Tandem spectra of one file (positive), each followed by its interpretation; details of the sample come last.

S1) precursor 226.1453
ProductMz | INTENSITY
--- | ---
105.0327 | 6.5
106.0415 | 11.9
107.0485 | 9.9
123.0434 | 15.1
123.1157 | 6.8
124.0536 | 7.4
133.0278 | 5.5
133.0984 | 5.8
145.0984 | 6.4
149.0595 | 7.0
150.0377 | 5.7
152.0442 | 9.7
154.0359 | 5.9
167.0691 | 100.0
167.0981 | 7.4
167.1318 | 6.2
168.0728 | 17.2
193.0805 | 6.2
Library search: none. No confident formula. Retention 179 s.

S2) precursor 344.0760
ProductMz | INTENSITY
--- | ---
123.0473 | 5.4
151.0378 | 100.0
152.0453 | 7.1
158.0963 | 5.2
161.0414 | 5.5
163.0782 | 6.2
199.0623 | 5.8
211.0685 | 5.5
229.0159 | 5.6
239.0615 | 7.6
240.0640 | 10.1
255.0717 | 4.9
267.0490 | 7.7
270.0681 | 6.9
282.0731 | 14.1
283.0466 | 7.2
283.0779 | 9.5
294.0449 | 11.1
Best ion formula, uncertain: C17H14NO7+. Retention 219 s.
Annotated peaks: m/z 151.0378 C8H7O3+ loss of C9H7NO4; m/z 240.0640 C14H10NO3+ loss of C3H4O4; m/z 267.0490 C12H11O7+ loss of C5H3N

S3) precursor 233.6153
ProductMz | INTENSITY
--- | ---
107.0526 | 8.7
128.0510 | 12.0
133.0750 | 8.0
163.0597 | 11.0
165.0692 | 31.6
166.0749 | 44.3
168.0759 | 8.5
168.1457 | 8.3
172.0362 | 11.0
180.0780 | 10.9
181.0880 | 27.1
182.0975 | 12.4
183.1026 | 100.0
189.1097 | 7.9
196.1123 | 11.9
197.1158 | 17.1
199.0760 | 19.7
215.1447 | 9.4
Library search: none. No confident formula. Retention 248 s.

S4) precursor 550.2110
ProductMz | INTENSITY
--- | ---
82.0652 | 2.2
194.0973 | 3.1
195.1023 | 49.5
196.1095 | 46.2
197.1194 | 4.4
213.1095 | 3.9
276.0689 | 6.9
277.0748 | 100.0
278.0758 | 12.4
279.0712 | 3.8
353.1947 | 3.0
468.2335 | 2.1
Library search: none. No confident formula. Retention 310 s.

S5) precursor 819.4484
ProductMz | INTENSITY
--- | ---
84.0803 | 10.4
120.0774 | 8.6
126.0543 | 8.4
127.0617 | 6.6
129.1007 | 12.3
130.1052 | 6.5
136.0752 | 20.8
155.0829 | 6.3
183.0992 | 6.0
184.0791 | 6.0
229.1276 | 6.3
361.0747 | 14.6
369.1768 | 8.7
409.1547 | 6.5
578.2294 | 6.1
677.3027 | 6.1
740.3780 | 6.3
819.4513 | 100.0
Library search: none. No confident formula. By mass alone: 136.0752 C8H10NO+, 126.0543 C6H8NO2+, 84.0803 C5H10N+. Possible markers: 136.0752 (tyrosine immonium), 84.0803 (lysine or pipecolate immonium). Retention 329 s.

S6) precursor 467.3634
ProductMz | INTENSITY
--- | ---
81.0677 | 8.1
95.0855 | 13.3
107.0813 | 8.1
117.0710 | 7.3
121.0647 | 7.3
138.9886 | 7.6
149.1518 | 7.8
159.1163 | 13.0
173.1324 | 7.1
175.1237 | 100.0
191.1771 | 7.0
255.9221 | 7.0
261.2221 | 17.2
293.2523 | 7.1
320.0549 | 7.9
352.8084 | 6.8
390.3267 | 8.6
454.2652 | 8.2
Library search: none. No confident formula. By mass alone: 173.1324 C13H17+, 159.1163 C12H15+, 121.0647 C8H9O+, 107.0813 C3H11N2O2+, 95.0855 C7H11+. Retention 404 s.

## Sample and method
Sample origin: Mus musculus
Acquired on: impact
Health: healthy
Method: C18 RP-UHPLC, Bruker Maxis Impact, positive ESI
Material: caecum tissue
Extract: methanol-water (1:1)
Title: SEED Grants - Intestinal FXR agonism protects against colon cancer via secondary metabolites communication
